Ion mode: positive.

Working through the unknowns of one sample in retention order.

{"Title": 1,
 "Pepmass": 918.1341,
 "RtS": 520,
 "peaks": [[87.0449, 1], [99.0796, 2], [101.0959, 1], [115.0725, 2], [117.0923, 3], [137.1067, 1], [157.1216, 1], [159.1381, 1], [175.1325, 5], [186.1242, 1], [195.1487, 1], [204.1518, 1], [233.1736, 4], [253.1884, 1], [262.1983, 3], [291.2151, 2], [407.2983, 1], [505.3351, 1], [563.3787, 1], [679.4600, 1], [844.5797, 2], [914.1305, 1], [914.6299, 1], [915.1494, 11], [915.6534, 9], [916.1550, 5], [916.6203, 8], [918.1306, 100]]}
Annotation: Small ions: 159.1381 C9H19O2+, 137.1067 C8H13N2+, 101.0959 C6H13O+.

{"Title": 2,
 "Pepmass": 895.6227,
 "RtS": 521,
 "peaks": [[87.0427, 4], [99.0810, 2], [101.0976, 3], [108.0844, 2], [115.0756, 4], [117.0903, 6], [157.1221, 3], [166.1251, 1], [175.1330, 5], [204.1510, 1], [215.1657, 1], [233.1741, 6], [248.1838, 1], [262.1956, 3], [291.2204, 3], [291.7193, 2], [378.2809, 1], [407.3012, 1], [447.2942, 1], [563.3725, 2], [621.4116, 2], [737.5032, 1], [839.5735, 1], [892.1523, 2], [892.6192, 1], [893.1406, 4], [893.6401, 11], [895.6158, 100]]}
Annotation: Small ions: 157.1221 C9H17O2+, 115.0756 C6H11O2+.

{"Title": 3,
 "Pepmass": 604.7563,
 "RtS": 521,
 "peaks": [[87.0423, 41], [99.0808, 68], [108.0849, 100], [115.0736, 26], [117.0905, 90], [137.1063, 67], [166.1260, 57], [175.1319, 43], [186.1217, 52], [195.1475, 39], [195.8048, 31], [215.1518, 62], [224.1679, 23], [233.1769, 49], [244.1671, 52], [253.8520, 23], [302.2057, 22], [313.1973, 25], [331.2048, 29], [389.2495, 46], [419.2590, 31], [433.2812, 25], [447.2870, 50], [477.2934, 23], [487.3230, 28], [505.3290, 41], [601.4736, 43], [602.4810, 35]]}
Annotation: Small ions: 137.1063 C8H13N2+, 117.0905 C6H13O2+, 99.0808 C6H11O+.

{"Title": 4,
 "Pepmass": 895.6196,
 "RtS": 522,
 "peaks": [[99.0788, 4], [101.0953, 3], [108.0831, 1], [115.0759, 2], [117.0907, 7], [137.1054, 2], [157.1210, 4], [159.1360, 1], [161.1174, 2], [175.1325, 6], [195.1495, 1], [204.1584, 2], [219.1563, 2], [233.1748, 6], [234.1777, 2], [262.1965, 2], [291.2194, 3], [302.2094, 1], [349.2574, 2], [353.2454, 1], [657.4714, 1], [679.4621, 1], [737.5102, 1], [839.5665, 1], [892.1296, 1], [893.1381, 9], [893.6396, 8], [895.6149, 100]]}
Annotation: Small ions: 161.1174 C8H17O3+, 117.0907 C6H13O2+.

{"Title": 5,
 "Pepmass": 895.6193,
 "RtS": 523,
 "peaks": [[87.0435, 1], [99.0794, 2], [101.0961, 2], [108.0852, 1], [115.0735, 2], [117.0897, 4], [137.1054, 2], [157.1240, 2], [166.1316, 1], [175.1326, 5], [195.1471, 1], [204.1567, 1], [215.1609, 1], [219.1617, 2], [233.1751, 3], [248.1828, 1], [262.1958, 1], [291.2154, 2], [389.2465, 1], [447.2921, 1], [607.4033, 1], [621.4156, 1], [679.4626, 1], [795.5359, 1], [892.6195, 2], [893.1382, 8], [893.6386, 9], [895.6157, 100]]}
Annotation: Small ions: 101.0961 C6H13O+, 87.0435 C4H7O2+.

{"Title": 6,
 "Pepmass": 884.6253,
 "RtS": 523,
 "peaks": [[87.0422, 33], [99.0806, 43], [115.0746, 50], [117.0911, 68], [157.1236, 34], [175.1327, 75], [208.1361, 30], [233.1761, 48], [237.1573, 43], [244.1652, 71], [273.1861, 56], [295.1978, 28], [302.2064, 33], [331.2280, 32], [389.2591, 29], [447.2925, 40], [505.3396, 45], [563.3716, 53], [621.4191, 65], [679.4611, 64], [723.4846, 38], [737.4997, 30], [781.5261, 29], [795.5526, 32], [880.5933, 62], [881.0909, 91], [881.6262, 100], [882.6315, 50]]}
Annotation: Small ions: 117.0911 C6H13O2+, 99.0806 C6H11O+.

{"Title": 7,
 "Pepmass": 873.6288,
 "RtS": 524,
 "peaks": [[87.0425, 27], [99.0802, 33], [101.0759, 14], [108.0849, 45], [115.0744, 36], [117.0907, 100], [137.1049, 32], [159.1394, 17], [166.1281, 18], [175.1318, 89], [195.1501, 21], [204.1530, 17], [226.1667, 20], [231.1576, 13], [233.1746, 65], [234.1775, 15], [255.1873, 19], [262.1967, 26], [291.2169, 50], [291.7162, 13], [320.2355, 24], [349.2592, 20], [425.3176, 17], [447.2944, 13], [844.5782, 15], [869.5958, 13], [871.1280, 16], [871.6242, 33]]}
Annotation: Small ions: 117.0907 C6H13O2+, 99.0802 C6H11O+.

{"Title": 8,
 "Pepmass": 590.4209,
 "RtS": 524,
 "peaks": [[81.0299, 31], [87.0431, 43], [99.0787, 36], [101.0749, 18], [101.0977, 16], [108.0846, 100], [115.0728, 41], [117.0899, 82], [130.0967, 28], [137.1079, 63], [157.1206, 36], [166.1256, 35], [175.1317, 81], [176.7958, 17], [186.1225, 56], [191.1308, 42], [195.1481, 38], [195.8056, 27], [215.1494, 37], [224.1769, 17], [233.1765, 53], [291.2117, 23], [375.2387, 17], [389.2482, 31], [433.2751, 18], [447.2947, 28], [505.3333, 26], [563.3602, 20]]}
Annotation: Small ions: 130.0967 C5H12N3O+, 87.0431 C4H7O2+.

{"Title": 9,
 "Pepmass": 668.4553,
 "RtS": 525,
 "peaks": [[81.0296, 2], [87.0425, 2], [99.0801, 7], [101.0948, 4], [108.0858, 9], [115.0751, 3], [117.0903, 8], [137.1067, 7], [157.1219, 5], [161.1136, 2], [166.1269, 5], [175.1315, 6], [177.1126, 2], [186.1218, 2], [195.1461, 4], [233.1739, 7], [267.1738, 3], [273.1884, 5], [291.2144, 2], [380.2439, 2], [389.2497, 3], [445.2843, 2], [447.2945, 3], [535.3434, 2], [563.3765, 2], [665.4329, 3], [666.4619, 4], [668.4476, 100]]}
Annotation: Small ions: 157.1219 C9H17O2+, 137.1067 C8H13N2+, 115.0751 C6H11O2+, 99.0801 C6H11O+.

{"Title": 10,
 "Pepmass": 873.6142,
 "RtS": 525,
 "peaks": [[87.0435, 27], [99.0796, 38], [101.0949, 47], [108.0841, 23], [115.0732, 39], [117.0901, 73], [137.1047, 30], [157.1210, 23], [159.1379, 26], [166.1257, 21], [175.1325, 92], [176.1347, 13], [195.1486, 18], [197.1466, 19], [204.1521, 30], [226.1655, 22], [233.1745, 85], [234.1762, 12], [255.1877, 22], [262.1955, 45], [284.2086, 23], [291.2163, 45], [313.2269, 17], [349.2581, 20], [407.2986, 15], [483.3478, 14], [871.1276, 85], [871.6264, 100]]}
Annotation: Small ions: 159.1379 C9H19O2+, 87.0435 C4H7O2+.

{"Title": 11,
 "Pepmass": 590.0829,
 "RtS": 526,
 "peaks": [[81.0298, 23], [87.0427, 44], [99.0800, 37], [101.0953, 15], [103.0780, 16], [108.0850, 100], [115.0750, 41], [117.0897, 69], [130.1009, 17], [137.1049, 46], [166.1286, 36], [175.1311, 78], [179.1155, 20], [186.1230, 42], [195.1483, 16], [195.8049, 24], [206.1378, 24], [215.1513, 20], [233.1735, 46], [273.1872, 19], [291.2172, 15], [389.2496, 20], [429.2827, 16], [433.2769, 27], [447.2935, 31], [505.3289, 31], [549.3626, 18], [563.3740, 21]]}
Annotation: Small ions: 115.0750 C6H11O2+, 99.0800 C6H11O+.

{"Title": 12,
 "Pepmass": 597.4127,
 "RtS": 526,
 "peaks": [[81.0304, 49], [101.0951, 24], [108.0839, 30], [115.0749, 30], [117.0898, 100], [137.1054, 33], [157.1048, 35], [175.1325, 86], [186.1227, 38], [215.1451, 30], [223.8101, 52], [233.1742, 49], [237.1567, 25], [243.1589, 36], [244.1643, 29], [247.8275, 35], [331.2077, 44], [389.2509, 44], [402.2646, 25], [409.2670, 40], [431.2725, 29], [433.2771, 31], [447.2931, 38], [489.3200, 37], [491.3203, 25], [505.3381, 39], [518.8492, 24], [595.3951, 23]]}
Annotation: Small ions: 115.0749 C6H11O2+.

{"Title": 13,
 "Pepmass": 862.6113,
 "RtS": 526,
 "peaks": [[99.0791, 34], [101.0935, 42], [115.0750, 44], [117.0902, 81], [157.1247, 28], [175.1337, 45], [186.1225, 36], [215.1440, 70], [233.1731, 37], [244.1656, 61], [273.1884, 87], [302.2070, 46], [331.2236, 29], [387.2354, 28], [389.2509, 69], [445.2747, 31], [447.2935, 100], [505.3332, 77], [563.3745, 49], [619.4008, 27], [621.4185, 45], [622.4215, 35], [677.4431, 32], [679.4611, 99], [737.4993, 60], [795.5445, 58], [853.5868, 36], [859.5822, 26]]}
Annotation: Small ions: 115.0750 C6H11O2+.

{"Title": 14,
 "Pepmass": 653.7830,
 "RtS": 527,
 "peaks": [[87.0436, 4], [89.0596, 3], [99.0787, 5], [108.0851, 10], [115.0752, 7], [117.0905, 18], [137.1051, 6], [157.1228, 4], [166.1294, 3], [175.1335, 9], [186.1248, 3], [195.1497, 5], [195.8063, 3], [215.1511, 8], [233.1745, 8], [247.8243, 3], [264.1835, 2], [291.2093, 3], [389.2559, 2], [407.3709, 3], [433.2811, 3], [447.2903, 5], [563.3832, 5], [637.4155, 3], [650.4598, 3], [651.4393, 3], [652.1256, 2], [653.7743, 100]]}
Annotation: Small ions: 115.0752 C6H11O2+, 89.0596 C4H9O2+, 87.0436 C4H7O2+. Often a marker: 89.0596 (polyethylene glycol unit); isomers are possible.

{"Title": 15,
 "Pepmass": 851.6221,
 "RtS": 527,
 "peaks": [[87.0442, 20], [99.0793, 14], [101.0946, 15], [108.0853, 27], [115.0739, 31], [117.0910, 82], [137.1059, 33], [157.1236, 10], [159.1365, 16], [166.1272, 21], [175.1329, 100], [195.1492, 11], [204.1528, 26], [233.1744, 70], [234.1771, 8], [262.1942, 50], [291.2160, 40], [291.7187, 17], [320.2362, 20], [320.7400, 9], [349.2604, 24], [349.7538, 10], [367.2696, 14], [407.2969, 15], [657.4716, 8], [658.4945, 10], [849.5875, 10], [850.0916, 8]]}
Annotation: Small ions: 117.0910 C6H13O2+, 87.0442 C4H7O2+.

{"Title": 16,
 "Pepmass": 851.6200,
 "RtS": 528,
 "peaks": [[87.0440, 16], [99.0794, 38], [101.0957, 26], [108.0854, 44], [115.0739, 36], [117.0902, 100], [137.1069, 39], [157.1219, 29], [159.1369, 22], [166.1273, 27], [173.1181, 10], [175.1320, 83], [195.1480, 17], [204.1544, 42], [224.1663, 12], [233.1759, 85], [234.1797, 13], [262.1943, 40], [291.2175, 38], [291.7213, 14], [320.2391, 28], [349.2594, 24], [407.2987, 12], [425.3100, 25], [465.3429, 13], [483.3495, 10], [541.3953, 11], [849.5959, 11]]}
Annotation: Small ions: 157.1219 C9H17O2+, 137.1069 C8H13N2+, 101.0957 C6H13O+, 87.0440 C4H7O2+.

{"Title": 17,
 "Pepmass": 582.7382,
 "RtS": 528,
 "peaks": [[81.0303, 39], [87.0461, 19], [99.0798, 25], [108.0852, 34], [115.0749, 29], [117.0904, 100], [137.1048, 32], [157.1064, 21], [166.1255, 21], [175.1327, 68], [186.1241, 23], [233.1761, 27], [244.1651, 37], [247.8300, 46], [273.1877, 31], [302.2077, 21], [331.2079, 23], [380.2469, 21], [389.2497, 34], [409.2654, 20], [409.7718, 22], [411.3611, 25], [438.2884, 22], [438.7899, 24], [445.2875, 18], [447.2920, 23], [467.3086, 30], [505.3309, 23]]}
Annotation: Small ions: 115.0749 C6H11O2+.

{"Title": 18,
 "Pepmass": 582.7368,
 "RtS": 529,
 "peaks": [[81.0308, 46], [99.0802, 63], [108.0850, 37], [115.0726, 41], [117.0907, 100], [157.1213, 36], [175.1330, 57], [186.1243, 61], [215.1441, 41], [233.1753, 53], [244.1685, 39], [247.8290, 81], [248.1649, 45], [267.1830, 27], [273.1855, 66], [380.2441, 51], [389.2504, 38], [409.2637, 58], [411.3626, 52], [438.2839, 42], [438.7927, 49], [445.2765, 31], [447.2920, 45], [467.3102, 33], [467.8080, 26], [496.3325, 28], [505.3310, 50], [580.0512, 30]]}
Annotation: Small ions: 117.0907 C6H13O2+, 99.0802 C6H11O+.

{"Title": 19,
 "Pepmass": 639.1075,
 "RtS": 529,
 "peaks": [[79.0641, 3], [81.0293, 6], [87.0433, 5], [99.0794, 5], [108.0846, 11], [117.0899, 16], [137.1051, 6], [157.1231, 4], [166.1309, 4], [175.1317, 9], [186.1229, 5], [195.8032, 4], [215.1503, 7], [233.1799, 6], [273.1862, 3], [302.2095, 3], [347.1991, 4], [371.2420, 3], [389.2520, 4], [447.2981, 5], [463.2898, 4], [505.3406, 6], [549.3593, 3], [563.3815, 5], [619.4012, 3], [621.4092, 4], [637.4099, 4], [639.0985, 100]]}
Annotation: Small ions: 87.0433 C4H7O2+.
